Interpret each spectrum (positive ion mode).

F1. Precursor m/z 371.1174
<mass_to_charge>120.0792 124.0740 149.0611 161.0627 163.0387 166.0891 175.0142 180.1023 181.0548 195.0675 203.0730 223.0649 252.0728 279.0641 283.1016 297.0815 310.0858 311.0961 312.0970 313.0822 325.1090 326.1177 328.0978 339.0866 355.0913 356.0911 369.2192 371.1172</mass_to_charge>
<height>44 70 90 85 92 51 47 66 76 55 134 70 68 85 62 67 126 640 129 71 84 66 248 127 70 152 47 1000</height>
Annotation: Mass differences fit CH2O2 to 325.1090, C2H4O2 to 311.0961. No formula scored well. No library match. RT = 4.0 min

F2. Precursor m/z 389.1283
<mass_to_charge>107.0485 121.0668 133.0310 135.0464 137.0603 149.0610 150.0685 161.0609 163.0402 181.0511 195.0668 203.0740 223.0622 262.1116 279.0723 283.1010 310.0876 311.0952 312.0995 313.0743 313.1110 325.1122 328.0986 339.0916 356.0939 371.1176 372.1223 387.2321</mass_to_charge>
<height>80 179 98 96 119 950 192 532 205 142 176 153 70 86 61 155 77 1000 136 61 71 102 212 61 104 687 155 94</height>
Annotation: Mass differences fit H2O to 371.1176, CH2O2 + H2O to 325.1122. Candidate ion formulas, none certain: C18H21N4O4S+, score 0.45. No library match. RT = 4.0 min

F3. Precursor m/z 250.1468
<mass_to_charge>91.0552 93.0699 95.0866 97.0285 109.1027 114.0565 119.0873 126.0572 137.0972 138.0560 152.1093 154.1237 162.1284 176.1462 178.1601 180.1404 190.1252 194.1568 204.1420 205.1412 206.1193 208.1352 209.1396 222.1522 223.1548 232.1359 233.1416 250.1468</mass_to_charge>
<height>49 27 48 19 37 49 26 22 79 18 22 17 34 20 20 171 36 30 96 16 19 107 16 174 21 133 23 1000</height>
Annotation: Mass differences fit H2O to 232.1359, CO to 222.1522, C2H2O to 208.1352, CH2O2 to 204.1420. Small ions: 154.1237 C9H16NO+, 137.0972 C9H13O+, 95.0866 C7H11+. No formula scored well. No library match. RT = 4.0 min

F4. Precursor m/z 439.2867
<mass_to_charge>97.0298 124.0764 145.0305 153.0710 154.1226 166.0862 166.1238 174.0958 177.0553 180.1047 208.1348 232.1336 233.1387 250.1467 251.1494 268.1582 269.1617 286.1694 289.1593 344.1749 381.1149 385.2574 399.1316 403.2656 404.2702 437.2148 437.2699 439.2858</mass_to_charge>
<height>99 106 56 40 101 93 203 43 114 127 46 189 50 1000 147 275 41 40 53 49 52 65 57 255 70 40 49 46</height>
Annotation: Mass differences fit 2 H2O to 403.2656. Small ions: 124.0764 C7H10NO+. No formula scored well. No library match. RT = 4.0 min

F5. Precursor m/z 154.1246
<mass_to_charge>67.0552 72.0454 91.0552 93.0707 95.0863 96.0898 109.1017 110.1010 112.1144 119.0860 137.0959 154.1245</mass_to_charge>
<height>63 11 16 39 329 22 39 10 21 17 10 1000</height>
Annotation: Mass differences fit CH3NO to 109.1017. Small ions: 109.1017 C8H13+, 95.0863 C7H11+, 93.0707 C7H9+, 67.0552 C5H7+. No formula scored well. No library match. RT = 4.1 min

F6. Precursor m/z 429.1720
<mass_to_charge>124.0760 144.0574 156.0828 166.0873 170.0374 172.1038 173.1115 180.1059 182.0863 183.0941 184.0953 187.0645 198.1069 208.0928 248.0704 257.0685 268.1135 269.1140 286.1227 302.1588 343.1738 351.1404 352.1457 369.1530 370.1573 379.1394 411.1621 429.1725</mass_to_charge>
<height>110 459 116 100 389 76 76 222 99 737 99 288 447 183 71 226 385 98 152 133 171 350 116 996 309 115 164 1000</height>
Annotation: Probably not a sample metabolite as such: calcium adduct ion, CaC18H31NO8+. RT = 4.1 min

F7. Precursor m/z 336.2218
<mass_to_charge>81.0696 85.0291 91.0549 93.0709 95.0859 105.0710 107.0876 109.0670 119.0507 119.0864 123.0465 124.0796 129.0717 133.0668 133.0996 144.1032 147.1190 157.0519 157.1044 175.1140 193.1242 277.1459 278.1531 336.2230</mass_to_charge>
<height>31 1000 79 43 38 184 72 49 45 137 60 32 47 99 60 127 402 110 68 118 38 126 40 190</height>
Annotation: Mass differences fit C3H9N to 277.1459. Small ions: 91.0549 C7H7+, 85.0291 C4H5O2+. Candidate ion formulas, none certain: C16H34NO4S+, score 0.38. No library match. RT = 4.2 min

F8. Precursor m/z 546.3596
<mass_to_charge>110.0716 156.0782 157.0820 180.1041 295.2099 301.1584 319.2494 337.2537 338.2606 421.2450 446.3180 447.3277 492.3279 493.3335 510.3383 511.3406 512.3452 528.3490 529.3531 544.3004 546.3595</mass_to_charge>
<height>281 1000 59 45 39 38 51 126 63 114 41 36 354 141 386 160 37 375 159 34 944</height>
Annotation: Mass differences fit H2O to 528.3490, 2 H2O to 510.3383, 3 H2O to 492.3279. No formula scored well. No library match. RT = 4.2 min

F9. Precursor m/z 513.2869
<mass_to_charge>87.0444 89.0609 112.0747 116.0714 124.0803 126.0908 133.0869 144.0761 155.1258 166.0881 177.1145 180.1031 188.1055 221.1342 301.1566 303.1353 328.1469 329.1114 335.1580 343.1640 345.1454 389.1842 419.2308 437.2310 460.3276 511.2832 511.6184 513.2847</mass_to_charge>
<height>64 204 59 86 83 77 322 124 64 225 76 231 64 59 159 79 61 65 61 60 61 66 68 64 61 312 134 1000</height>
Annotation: Small ions: 116.0714 C5H10NO2+, 89.0609 C4H9O2+, 87.0444 C4H7O2+. No formula scored well. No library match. RT = 4.3 min

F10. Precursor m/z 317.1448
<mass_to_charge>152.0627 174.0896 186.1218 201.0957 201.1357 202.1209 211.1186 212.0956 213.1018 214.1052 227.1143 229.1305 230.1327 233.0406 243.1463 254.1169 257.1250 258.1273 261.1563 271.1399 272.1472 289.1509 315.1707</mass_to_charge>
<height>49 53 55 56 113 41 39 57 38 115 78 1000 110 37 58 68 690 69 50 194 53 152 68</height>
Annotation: Mass differences fit CO to 289.1509, CH2O2 to 271.1399. Candidate ion formulas, none certain: C12H21N4O6+, score 0.10. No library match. RT = 4.5 min

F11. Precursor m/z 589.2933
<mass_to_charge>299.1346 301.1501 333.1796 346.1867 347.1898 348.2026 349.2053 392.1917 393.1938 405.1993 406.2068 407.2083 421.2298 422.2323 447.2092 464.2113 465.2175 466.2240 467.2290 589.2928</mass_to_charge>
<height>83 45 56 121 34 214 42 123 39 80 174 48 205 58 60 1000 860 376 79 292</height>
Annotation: Best ion formula, uncertain: C33H39N4O6+. The selected precursor is its M+2 isotope peak. RT = 4.6 min

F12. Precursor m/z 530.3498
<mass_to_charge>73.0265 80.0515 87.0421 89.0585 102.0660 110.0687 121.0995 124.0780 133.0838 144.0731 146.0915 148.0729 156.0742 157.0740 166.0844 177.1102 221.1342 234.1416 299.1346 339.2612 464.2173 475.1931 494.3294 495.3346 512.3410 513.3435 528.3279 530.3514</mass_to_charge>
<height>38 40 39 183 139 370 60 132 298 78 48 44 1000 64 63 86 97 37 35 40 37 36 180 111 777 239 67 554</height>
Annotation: Mass differences fit H2O to 512.3410, 2 H2O to 494.3294. Small ions: 89.0585 C4H9O2+. No formula scored well. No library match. RT = 4.6 min

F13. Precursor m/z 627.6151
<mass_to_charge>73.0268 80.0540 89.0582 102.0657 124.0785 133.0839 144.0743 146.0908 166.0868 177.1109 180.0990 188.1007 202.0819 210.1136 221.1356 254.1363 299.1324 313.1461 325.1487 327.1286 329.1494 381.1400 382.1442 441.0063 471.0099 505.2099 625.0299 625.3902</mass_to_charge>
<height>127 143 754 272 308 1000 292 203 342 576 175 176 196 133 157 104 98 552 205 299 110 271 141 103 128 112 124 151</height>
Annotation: Small ions: 146.0908 C5H12N3O2+, 89.0582 C4H9O2+, 73.0268 C3H5O2+. No formula scored well. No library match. RT = 4.7 min

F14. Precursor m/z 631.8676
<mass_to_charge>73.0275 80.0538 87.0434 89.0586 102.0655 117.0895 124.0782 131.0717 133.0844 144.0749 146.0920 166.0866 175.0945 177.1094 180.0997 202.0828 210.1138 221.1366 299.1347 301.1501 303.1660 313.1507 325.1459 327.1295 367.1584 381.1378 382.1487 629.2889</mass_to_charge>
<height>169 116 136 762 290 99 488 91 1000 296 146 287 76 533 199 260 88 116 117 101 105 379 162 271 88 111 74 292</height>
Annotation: Small ions: 144.0749 C5H10N3O2+, 89.0586 C4H9O2+, 87.0434 C4H7O2+, 73.0275 C3H5O2+. No formula scored well. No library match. RT = 4.7 min

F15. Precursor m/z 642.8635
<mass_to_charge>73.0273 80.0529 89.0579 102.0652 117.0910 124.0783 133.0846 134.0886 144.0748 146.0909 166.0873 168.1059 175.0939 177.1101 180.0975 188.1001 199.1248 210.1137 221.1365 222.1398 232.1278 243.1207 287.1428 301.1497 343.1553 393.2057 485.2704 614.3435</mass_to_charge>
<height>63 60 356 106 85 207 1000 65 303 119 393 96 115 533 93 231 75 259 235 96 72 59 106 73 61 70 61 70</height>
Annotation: Small ions: 146.0909 C5H12N3O2+, 144.0748 C5H10N3O2+, 73.0273 C3H5O2+. No formula scored well. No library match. RT = 4.7 min

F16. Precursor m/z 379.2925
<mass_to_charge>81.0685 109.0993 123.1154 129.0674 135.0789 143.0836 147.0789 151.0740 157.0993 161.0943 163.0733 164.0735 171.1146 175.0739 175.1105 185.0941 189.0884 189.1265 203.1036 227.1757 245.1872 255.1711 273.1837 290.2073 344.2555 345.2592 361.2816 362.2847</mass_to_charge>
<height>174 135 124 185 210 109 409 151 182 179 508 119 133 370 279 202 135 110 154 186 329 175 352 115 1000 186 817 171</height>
<label>"C6H9+" "C8H13+" "C9H15+" "" "C9H11O+" "C11H11+" "C10H11O+" "C9H11O2+" "C12H13+" "C11H13O+" "C10H11O2+" "" "" "C11H11O2+" "C12H15O+" "C13H13O+" "" "C13H17O+" "" "C12H23N2O2+" "" "C13H23N2O3+" "" "" "C22H34NO2+ loss of H2O + NH3" "" "C22H37N2O2+ loss of H2O" ""</label>
Annotation: Best ion formula, uncertain: C22H39N2O3+. A better scan would help confirm this. RT = 4.8 min

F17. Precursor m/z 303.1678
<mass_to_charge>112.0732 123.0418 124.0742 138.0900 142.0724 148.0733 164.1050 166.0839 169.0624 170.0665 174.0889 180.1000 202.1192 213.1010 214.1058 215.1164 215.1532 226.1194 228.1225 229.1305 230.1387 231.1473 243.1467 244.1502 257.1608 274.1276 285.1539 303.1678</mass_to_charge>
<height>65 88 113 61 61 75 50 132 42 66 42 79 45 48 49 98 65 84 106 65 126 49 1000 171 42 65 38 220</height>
<label>"" "" "C7H10NO+" "C8H12NO+" "" "" "C10H14NO+" "" "" "" "" "C10H14NO2+" "" "C13H13N2O+ loss of C4H10O2" "" "C13H15N2O+ loss of C4H8O2" "C14H19N2+ loss of C3H4O3" "" "" "" "" "C14H19N2O+ loss of C3H4O2" "C15H19N2O+ loss of C2H4O2" "" "" "" "" "precursor"</label>
Annotation: [M+H]+ of C17H22N2O3; a weak lead is CCC1=C(C)C(=O)NC1=Cc1[nH]c(C)c(CCC(=O)O)c1C or something close to it. Likely class: Tetrapyrroles and derivatives. RT = 4.8 min.
Ranked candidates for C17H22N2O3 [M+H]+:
CCC1=C(C)C(=O)NC1=Cc1[nH]c(C)c(CCC(=O)O)c1C 29%
CCC1=C(CC)C(=Cc2[nH]cc(CCC(=O)O)c2C)NC1=O 5%
CCC1=C(C)C(=O)NC1=Cc1cc(C)c(CCCC(=O)O)[nH]1 4%
something else 62%

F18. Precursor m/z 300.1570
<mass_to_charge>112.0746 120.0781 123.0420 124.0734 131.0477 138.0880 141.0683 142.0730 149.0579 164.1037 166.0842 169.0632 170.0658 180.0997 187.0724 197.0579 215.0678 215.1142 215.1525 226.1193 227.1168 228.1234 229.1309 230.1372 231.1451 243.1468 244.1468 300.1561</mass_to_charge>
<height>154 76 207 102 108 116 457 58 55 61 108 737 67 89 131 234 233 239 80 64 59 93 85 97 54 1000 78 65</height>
<label>"C6H10NO+" "" "" "" "C9H7O+" "" "C11H9+" "" "C9H9O2+" "" "C9H12NO2+" "C12H9O+" "" "C10H14NO2+" "" "C13H9O2+" "C13H11O3+ loss of C5H11N" "" "" "" "" "" "" "" "" "" "" "precursor"</label>
Annotation: Best ion formula, uncertain: C18H22NO3+. RT = 4.8 min

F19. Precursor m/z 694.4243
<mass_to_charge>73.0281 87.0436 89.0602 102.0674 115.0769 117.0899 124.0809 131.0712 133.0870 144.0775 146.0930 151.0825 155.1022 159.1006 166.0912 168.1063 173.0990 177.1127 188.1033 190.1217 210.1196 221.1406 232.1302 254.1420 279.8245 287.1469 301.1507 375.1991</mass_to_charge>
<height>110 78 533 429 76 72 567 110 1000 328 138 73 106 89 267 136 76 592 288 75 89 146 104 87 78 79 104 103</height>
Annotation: Small ions: 89.0602 C4H9O2+, 87.0436 C4H7O2+, 73.0281 C3H5O2+. No formula scored well. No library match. RT = 5.2 min

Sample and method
Species: Homo sapiens
MS platform: maXis
Preparation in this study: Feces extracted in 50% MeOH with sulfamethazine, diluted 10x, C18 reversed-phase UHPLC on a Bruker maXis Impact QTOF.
Treatment: no buffer
Material: feces
Clinical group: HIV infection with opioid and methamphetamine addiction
Method: C18 RP-UHPLC, Bruker maXis Impact
Extract: 50% methanol
Study: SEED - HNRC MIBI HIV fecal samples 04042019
Tags: CMI, SEED, HIV, fecal, Human
